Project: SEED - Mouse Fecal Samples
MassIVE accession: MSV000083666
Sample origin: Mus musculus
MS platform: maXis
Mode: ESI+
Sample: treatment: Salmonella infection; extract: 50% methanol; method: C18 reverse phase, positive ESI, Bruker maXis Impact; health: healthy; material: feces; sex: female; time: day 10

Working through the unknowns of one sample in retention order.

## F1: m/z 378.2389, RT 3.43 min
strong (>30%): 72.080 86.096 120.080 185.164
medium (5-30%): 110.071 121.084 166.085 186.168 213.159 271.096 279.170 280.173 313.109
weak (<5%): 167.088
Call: Tentatively Val-Ile-Phe, CCC(C)C(NC(=O)C(N)C(C)C)C(=O)NC(Cc1ccccc1)C(=O)O or a related isomer (C20H31N3O4, [M+H]+). Class: Polypeptides. Estimated probability 0.52.
Ranked candidates for C20H31N3O4 [M+H]+: Val-Leu-Phe, CC(C)CC(NC(=O)C(N)C(C)C)C(=O)NC(Cc1ccccc1)C(=O)O 0.19 | Val-Ile-Phe, CCC(C)C(NC(=O)C(N)C(C)C)C(=O)NC(Cc1ccccc1)C(=O)O 0.08 | not listed 0.73

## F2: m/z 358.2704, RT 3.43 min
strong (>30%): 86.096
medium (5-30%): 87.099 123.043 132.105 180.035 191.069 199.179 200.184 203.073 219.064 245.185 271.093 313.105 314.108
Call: Ion C18H36N3O4+, likely [M+H]+ of C18H35N3O4; structure open. Estimated probability 0.76.
Ranked candidates for C18H35N3O4 [M+H]+: Leu-leu-leu, CC(C)CC(N)C(=O)NC(CC(C)C)C(=O)NC(CC(C)C)C(=O)O 0.21 | Leu-Ile-Ile, CCC(C)C(NC(=O)C(NC(=O)C(N)CC(C)C)C(C)CC)C(=O)O 0.10 | Ile-Ile-Ile, CCC(C)C(N)C(=O)NC(C(=O)NC(C(=O)O)C(C)CC)C(C)CC 0.09 | Leu-Leu-Ile, CCC(C)C(NC(=O)C(CC(C)C)NC(=O)C(N)CC(C)C)C(=O)O 0.05 | Leucyl-leucyl-norleucine, CCCCC(NC(=O)C(CC(C)C)NC(=O)C(N)CC(C)C)C(=O)O 0.05 | not listed 0.50

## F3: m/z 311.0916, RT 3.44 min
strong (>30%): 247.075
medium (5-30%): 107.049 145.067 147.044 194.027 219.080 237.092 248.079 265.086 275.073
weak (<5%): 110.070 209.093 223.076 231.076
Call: Ion C18H15O5+, likely [M+H]+ of C18H14O5; structure open. This scan alone may not settle the call. Estimated probability 0.87.

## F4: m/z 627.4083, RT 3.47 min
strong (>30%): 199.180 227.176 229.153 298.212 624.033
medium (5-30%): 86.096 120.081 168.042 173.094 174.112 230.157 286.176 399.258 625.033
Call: Ion C30H55N6O8+, likely [M+H]+ of C30H54N6O8; structure open. Class: Polypeptides. Estimated probability 0.93.

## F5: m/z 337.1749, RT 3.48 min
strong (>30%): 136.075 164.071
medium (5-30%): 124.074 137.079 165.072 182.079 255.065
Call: Ion formula probably C17H25N2O5+. Estimated probability 0.54.

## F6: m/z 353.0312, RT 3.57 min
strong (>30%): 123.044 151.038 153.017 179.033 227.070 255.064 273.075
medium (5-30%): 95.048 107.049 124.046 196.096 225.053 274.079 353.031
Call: Ion C15H13O8S+, likely [M+H]+ of C15H12O8S; structure open. Class: Isoflavonoids. Estimated probability 0.84.

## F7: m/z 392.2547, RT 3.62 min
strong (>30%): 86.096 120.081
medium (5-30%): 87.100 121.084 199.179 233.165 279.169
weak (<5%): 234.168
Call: Tentatively Phe-Leu-Ile, CCC(C)C(NC(=O)C(CC(C)C)NC(=O)C(N)Cc1ccccc1)C(=O)O or a related isomer (C21H33N3O4, [M+H]+). Class: Polypeptides. Estimated probability 0.52.

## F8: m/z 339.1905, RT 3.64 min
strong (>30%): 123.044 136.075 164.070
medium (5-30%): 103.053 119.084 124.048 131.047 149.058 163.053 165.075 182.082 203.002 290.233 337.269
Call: Ranked ion formulas (unconfirmed): C17H27N2O5+, score 0.27. Fragments with one fitting formula: 123.044 C7H7O2+, 119.084 C9H11+, 103.053 C8H7+.

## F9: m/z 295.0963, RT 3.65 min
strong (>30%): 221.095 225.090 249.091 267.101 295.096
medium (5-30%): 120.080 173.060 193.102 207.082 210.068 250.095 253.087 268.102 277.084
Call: Losses from the precursor: H2O to 277.084, CO to 267.101, CH2O2 to 249.091, C2H2O3 to 221.095. Fragments with one fitting formula: 120.080 C8H10N+. Commonly read as 120.080 (phenylalanine immonium), though other structures fit.

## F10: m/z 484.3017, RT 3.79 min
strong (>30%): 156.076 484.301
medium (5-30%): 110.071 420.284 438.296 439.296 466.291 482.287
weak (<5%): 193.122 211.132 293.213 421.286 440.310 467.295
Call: Ranked ion formulas (unconfirmed): C24H42N3O7+, score 0.70. If right, neutral C24H41N3O7, [M+H]+. Losses from the precursor: H2O to 466.291, CO2 to 440.310, CH2O2 to 438.296, CH2O2 + H2O to 420.284. Fragments with one fitting formula: 156.076 C6H10N3O2+, 110.071 C5H8N3+. Commonly read as 110.071 (histidine immonium), though other structures fit.

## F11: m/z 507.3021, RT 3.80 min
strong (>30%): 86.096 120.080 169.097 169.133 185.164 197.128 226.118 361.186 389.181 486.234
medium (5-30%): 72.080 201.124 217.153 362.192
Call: Fragments with one fitting formula: 120.080 C8H10N+, 86.096 C5H12N+, 72.080 C4H10N+. Commonly read as 120.080 (phenylalanine immonium), 86.096 (leucine or isoleucine immonium), though other structures fit.

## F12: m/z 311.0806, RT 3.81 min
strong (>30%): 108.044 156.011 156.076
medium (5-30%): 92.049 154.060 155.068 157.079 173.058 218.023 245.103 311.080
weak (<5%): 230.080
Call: [M+H]+ of C12H14N4O4S, probably Sulfadimethoxine, COc1cc(NS(=O)(=O)c2ccc(N)cc2)nc(OC)n1. Class: Benzene and substituted derivatives. Estimated probability 0.79.
Ranked candidates for C12H14N4O4S [M+H]+: Sulfadimethoxine, COc1cc(NS(=O)(=O)c2ccc(N)cc2)nc(OC)n1 0.79 | sulphamoprine, COc1cc(OC)nc(NS(=O)(=O)c2ccc(N)cc2)n1 0.09 | Sulfadoxine, COc1ncnc(NS(=O)(=O)c2ccc(N)cc2)c1OC 0.05 | not listed 0.07

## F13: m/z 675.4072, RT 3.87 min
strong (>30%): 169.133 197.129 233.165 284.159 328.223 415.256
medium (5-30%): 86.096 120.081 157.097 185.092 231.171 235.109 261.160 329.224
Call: Ion formula probably C34H55N6O8+. Estimated probability 0.78.
Ranked candidates for C34H54N6O8 [M+H]+: CCC(C)C(NC(=O)C(Cc1ccccc1)NC(=O)C(CC(C)C)NC(=O)C(NC(=O)C1CCCN1)C(C)C)C(=O)NC(CO)C(=O)O (in silico) 0.06 | CC(C)CC(NC(=O)C1CCCN1)C(=O)NC(CO)C(=O)NC(Cc1ccccc1)C(=O)NC(CC(C)C)C(=O)NC(C(=O)O)C(C)C 0.04 | not listed 0.90

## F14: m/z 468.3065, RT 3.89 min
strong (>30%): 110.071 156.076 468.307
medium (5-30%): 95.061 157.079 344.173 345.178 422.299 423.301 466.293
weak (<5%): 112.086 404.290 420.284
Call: Ion formula probably C24H42N3O6+. This scan alone may not settle the call. Estimated probability 0.88.

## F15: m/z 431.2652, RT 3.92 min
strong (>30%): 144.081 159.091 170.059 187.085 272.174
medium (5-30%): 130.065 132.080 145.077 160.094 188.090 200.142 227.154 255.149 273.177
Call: Tentatively CCC(C)C(NC(=O)C(N)Cc1c[nH]c2ccccc12)C(=O)NC(CC(C)C)C(=O)O or a related isomer (C23H34N4O4, [M+H]+). Estimated probability 0.52.
Ranked candidates for C23H34N4O4 [M+H]+: CCC(C)C(NC(=O)C(N)Cc1c[nH]c2ccccc12)C(=O)NC(CC(C)C)C(=O)O 0.12 | CCC(C)C(NC(=O)C(CC(C)C)NC(=O)C(N)Cc1c[nH]c2ccccc12)C(=O)O 0.11 | CCC(C)C(NC(=O)C(NC(=O)C(N)Cc1c[nH]c2ccccc12)C(C)CC)C(=O)O 0.09 | CC(C)CC(NC(=O)C(CC(C)C)NC(=O)C(N)Cc1c[nH]c2ccccc12)C(=O)O 0.09 | not listed 0.59
